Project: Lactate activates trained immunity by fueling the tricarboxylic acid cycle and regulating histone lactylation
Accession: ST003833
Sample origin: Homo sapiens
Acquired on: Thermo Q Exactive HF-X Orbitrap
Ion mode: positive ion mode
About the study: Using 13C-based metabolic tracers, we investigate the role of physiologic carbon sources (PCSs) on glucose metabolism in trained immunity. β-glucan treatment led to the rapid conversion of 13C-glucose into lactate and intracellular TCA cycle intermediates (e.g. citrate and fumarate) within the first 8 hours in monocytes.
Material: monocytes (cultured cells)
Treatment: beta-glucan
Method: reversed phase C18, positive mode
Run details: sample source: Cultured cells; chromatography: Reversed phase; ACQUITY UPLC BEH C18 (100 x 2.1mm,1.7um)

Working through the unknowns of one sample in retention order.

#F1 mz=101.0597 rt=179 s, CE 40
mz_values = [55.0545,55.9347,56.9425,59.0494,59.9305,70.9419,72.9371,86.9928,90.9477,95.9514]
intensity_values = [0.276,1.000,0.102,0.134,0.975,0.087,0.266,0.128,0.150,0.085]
Ion formula probably C5H9O2+. Some main peaks are unassigned, so the spectrum may be mixed.

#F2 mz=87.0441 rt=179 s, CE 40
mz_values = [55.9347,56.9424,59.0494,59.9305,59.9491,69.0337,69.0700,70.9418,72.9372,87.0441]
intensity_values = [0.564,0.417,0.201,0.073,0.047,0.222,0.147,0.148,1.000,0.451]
Ion C4H7O2+, likely [M+H]+ of C4H6O2; structure open. Some main peaks are unassigned, so the spectrum may be mixed.

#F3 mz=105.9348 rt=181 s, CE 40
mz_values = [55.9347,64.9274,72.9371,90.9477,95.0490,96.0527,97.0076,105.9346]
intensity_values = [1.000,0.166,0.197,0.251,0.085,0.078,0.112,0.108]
Likely inorganic or metal-containing ion.

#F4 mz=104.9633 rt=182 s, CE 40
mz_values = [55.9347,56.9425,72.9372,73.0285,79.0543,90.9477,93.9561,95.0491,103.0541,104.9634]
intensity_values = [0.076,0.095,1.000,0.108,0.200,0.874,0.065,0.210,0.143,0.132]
Losses from the precursor: CH4O to 72.9372.

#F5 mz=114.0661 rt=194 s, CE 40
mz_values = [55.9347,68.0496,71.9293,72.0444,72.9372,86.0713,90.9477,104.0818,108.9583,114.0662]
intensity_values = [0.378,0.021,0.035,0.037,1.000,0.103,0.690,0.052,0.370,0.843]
Ion formula probably C4H8N3O+. The call may need more than this one scan. Some main peaks are unassigned, so the spectrum may be mixed.

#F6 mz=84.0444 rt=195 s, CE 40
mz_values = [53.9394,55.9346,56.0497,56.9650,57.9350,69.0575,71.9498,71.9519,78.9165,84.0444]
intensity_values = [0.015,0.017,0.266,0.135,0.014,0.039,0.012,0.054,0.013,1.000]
annotation = ["","","C3H6N+","","","","","","","C4H6NO+ precursor"]
Ion C4H6NO+, likely [M+H]+ of C4H5NO; structure open.

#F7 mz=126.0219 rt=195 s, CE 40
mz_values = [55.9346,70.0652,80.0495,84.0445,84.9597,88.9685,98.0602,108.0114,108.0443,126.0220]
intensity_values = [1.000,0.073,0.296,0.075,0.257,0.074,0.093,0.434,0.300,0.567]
Composition C2H8NO3S+; not identified further. The spectrum may be mixed.

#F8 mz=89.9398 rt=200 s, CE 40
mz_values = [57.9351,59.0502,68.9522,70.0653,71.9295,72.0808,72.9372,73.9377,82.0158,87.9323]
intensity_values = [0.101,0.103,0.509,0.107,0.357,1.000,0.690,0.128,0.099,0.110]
Likely inorganic or metal-containing ion.

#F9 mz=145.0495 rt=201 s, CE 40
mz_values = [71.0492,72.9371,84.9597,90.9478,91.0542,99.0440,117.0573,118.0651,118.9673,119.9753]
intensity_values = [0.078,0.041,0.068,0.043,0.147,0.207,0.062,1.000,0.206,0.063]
Composition C6H9O4+; not identified further. A better scan would help confirm this. Some main peaks are unassigned, so the spectrum may be mixed.

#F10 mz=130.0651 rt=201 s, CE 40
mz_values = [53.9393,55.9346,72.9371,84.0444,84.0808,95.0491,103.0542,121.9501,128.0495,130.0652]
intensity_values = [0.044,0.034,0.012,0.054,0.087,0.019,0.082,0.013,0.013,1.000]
Ion formula probably C9H8N+. The spectrum may be mixed.

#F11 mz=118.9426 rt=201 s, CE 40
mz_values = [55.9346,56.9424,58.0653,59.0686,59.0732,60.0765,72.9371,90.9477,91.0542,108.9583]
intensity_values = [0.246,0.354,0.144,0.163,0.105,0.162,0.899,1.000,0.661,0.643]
Likely inorganic or metal-containing ion. The spectrum may be mixed.

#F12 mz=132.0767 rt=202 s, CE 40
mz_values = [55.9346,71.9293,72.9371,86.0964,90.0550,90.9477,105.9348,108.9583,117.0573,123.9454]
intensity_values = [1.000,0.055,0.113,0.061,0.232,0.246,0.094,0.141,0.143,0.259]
Likely inorganic or metal-containing ion. The spectrum may be mixed.

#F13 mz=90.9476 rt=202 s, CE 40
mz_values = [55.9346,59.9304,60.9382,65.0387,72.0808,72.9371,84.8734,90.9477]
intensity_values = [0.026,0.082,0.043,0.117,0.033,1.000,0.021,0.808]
Losses from the precursor: H2O to 72.9371. The spectrum may be mixed.

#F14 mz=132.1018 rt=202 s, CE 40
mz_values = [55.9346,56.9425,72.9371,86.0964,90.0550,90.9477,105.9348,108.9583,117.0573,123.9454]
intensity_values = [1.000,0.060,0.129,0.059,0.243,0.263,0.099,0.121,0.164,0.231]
Composition C6H14NO2+; not identified further. Some main peaks are unassigned, so the spectrum may be mixed. The spectrum may be mixed.

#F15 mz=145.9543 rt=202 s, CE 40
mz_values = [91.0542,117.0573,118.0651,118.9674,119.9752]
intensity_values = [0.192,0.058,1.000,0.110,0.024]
Likely inorganic or metal-containing ion. A better scan would help confirm this. The spectrum may be mixed.

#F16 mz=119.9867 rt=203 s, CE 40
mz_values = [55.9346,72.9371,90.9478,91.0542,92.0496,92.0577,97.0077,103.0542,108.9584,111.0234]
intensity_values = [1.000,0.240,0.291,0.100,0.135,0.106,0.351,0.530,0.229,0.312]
Likely inorganic or metal-containing ion. The spectrum may be mixed.

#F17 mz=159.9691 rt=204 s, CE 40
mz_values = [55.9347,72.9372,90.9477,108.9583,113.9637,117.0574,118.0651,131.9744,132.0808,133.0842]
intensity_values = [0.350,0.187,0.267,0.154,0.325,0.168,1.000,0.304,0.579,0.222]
Likely inorganic or metal-containing ion. A better scan would help confirm this.

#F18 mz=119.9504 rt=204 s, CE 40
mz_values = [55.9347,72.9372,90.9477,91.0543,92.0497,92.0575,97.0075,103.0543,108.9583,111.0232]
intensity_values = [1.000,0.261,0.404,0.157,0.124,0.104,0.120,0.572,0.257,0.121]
Likely iron adduct ion: FeCH4O3+. The spectrum may be mixed.

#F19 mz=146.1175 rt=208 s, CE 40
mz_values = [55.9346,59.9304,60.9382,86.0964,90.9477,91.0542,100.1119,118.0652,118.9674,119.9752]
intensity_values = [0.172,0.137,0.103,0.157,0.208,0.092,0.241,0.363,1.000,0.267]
Ion formula probably C7H16NO2+. Some main peaks are unassigned, so the spectrum may be mixed. The spectrum may be mixed.

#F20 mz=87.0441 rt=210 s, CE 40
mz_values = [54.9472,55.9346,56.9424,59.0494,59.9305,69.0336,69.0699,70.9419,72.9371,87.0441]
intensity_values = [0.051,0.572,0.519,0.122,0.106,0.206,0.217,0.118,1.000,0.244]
Ion C4H7O2+, likely [M+H]+ of C4H6O2; structure open. Some main peaks are unassigned, so the spectrum may be mixed. The spectrum may be mixed.

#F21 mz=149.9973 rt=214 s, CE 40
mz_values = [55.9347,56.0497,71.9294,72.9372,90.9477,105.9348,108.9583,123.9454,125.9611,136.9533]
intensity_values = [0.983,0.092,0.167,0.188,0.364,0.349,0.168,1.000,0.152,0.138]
Likely inorganic or metal-containing ion. The spectrum may be mixed.

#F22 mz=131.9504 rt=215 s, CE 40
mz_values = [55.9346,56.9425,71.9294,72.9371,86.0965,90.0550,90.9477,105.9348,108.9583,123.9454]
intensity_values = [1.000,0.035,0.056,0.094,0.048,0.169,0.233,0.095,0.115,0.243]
Likely inorganic or metal-containing ion. The spectrum may be mixed.

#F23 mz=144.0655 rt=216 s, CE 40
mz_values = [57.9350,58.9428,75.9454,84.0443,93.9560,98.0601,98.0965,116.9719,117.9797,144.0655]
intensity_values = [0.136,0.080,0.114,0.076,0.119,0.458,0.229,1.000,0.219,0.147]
Composition C6H10NO3+; not identified further. Another ion of the same compound would help confirm this. Some main peaks are unassigned, so the spectrum may be mixed. The spectrum may be mixed.

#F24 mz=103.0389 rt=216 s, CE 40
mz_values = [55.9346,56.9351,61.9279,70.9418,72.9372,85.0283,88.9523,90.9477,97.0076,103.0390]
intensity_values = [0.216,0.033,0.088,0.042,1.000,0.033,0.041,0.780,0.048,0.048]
Ion C4H7O3+, likely [M+H]+ of C4H6O3; structure open. Some main peaks are unassigned, so the spectrum may be mixed. The spectrum may be mixed.

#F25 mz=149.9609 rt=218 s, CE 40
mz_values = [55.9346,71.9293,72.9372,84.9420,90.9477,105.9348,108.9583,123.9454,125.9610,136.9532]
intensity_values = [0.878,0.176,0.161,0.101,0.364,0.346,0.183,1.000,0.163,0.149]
Likely inorganic or metal-containing ion.

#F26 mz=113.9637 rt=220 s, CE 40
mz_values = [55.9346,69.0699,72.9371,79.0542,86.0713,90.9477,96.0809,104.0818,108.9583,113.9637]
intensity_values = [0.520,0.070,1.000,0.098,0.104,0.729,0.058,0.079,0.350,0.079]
Likely inorganic or metal-containing ion. The spectrum may be mixed.

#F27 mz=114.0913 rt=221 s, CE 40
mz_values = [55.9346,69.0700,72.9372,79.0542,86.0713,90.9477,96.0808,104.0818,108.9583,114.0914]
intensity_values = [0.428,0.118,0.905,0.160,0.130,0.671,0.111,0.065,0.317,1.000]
Ion C6H12NO+, likely [M+H]+ of C6H11NO; structure open. The spectrum may be mixed.

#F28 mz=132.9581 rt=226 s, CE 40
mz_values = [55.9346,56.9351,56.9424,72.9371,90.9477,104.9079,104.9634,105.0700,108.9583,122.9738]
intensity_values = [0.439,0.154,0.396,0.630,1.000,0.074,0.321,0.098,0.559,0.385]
Likely inorganic or metal-containing ion.

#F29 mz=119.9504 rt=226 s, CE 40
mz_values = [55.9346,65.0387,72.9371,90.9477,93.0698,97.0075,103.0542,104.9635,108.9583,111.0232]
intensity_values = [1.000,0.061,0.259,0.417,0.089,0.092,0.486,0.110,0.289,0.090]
Likely iron adduct ion: FeCH4O3+. The spectrum may be mixed.

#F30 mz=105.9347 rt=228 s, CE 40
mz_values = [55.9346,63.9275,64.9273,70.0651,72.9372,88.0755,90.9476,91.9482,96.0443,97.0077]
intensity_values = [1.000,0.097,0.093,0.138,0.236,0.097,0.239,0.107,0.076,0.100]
Likely inorganic or metal-containing ion.
